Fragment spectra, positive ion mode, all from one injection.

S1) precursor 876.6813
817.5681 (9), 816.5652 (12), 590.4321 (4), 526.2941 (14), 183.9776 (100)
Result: Best ion formula, uncertain: C52H95NO7P+. A better scan would help confirm this. Elutes at 1420 s.

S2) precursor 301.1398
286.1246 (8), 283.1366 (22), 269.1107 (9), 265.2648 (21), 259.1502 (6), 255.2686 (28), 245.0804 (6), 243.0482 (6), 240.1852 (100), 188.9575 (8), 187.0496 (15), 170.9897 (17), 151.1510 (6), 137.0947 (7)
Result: Composition C16H22NaO4+; not identified further. This ion alone may not settle the call. Elutes at 1420 s.

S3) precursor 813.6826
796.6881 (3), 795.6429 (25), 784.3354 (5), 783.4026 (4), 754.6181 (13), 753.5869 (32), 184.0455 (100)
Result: Best ion formula, uncertain: C47H94N2O6P+. A better scan would help confirm this. Elutes at 1422 s.

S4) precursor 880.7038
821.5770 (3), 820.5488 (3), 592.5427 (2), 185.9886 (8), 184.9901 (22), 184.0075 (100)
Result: Best ion formula, uncertain: C52H97NO7P+. What was isolated is the M+2 isotope of that ion. Estimated probability 0.64. Elutes at 1432 s.

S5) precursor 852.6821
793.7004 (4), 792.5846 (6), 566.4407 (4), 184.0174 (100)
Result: Best ion formula, uncertain: C50H95NO7P+. A better scan would help confirm this. Elutes at 1436 s.

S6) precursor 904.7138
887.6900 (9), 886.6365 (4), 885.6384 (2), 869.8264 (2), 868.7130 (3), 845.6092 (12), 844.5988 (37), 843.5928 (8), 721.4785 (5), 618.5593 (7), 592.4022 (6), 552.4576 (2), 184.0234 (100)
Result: Best ion formula, uncertain: C54H99NO7P+. A better scan would help confirm this. Elutes at 1438 s.

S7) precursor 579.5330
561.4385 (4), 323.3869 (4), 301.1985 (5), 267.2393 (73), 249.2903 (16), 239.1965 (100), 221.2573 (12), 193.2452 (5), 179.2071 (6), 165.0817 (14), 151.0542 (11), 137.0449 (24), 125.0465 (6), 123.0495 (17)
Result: Composition C37H71O4+; not identified further. A better scan would help confirm this. Elutes at 1446 s.

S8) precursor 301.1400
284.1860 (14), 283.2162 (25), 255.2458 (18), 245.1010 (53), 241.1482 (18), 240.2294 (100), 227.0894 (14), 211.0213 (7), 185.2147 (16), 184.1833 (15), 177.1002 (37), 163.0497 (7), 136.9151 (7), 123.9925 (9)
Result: Composition C16H22NaO4+; not identified further. This ion alone may not settle the call. Elutes at 1447 s.

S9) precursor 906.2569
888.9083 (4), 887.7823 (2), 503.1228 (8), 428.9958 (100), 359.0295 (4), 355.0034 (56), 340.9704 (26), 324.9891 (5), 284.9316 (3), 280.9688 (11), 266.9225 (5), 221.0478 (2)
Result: Reads as siloxane background ion. A better scan would help confirm this. Estimated probability 0.93. Elutes at 1449 s.

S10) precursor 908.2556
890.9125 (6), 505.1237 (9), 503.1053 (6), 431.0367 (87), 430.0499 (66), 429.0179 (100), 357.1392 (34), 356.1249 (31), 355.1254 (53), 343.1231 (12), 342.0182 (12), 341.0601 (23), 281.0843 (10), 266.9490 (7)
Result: Reads as siloxane background ion. A better scan would help confirm this. Estimated probability 0.93. Elutes at 1449 s.

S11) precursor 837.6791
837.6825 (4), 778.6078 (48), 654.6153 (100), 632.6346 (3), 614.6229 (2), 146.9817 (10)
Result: Probably SM 42:1;O2, C47H95N2O6P, as [M+Na]+. Estimated probability 0.83. Elutes at 1451 s.
Peak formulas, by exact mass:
837.6825: precursor
778.6078: C44H86NNaO6P+ (C3H9N lost)
146.9817: C2H5NaO4P+

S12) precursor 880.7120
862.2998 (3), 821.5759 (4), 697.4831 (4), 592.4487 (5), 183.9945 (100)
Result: Tentatively the lipid PC 44:2 (C52H100NO8P, [M+H-H2O]+). Estimated probability 0.59. Elutes at 1456 s.
Peak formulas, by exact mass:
592.4487: C35H63NO4P+

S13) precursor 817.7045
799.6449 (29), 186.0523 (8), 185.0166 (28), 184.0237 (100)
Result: Best ion formula, uncertain: C47H96N2O6P+. What was isolated is the M+2 isotope of that ion. Elutes at 1462 s.

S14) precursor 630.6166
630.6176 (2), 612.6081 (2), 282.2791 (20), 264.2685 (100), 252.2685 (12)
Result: Tentatively the lipid Cer 42:2;O2 (C42H81NO3, [M+H-H2O]+). Estimated probability 0.67. Elutes at 1463 s.
Peak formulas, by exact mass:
630.6176: precursor
282.2791: C18H36NO+
264.2685: C18H34N+
252.2685: C17H34N+

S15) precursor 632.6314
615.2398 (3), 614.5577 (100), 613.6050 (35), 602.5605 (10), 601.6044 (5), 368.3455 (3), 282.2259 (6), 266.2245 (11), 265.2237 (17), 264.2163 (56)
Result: Composition C42H82NO2+; not identified further. A better scan would help confirm this. Much of the strong signal is not assigned to this ion. Elutes at 1465 s.

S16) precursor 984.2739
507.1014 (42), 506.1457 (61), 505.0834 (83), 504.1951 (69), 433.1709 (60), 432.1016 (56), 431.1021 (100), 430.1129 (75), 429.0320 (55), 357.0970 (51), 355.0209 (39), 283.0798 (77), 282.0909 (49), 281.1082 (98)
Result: Reads as siloxane background ion. A better scan would help confirm this. Estimated probability 0.93. Elutes at 1473 s.

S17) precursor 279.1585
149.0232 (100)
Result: C16H23O4+; most likely C16H22O4 as [M+H]+. No structure assigned. Likely class: Benzene and substituted derivatives. Estimated probability 0.77. Elutes at 1475 s.
Possible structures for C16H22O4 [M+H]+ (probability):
Dibutyl phthalate, CCCCOC(=O)c1ccccc1C(=O)OCCCC: 0.27
Diisobutyl phthalate, CC(C)COC(=O)c1ccccc1C(=O)OCC(C)C: 0.08
Octyl hydrogen phthalate, CCCCCCCCOC(=O)c1ccccc1C(=O)O: 0.06
none of these: 0.59
Peak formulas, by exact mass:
149.0232: C8H5O3+

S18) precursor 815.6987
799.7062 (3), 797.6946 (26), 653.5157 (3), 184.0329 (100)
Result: Composition C47H96N2O6P+; not identified further. A better scan would help confirm this. Much of the strong signal is not assigned to this ion. Elutes at 1478 s.

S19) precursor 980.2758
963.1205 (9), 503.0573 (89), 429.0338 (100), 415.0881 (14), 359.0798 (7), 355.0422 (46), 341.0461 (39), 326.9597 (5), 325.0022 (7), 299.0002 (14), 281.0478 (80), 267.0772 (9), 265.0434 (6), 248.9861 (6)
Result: C45H51NNaO22+; most likely C45H51NO22 as [M+Na]+. No structure assigned. A better scan would help confirm this. Estimated probability 0.91. Elutes at 1480 s.
Peak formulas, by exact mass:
503.0573: C24H16NaO11+
429.0338: C9H17O19+
415.0881: C17H19O12+
359.0798: C9H20NaO13+
355.0422: C16H12NaO8+
299.0002: C9H8NaO10+
281.0478: C7H14NaO10+
267.0772: C18H12NaO+

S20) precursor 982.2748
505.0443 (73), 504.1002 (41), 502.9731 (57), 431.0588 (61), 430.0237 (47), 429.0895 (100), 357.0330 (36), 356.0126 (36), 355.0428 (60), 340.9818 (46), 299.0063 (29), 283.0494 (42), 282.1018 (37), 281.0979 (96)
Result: Best ion formula, uncertain: C43H52NO25+. A better scan would help confirm this. Estimated probability 0.73. Elutes at 1481 s.
Peak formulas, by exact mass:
505.0443: C18H17O17+
431.0588: C20H15O11+
430.0237: C15H12NO14+
340.9818: C5H9O17+

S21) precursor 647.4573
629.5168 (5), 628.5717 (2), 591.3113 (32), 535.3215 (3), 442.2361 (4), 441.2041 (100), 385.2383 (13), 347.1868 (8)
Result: Composition C42H64O3P+; not identified further. A better scan would help confirm this. Elutes at 1481 s.

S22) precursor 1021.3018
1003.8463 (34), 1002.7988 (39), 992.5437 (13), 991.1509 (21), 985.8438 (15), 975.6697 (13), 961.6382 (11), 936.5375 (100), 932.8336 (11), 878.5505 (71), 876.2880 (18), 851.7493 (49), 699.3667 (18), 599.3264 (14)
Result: Best ion formula, uncertain: C47H54N2NaO22+. This ion alone may not settle the call. Elutes at 1481 s.

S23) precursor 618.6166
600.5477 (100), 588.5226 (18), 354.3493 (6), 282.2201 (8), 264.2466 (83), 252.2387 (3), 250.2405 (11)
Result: Composition C41H80NO2+; not identified further. A better scan would help confirm this. Much of the strong signal is not assigned to this ion. Elutes at 1490 s.

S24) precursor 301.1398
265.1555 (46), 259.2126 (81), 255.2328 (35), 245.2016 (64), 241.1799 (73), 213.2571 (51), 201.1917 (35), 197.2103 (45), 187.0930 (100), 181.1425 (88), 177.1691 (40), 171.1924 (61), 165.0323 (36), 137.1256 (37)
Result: Best ion formula, uncertain: C16H22NaO4+. A better scan would help confirm this. Elutes at 1496 s.

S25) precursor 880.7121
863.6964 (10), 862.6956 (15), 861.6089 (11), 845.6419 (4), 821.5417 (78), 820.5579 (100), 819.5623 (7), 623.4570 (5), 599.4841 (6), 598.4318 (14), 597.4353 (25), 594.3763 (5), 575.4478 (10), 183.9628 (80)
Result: Best ion formula, uncertain: C52H99NO7P+. A better scan would help confirm this. Elutes at 1497 s.

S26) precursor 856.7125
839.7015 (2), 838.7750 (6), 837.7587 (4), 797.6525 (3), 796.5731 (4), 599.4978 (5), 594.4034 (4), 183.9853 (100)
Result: Best ion formula, uncertain: C50H99NO7P+. A better scan would help confirm this. Much of the strong signal is not assigned to this ion. Elutes at 1497 s.

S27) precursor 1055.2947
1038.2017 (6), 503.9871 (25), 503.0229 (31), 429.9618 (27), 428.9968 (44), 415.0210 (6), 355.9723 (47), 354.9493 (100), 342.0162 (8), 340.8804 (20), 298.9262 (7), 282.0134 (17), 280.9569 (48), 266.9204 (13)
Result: Reads as siloxane background ion. A better scan would help confirm this. Estimated probability 0.93. Elutes at 1499 s.

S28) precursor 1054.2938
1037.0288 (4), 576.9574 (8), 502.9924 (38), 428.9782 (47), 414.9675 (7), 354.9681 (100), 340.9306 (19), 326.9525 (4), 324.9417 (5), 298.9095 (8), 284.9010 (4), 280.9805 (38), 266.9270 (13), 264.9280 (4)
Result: Reads as siloxane background ion. A better scan would help confirm this. Estimated probability 0.93. Elutes at 1499 s.

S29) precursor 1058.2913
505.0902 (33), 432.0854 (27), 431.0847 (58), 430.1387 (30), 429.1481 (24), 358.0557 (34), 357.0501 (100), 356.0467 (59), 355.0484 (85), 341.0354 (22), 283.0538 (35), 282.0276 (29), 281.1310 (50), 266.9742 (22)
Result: Reads as siloxane background ion. A better scan would help confirm this. Estimated probability 0.93. Elutes at 1501 s.

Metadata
Organism or sample type: Homo sapiens
MS platform: LTQ Velos ETD
Method: LC-MS/MS lipidomics positive mode
Clinical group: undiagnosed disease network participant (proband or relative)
Material: blood plasma
Title: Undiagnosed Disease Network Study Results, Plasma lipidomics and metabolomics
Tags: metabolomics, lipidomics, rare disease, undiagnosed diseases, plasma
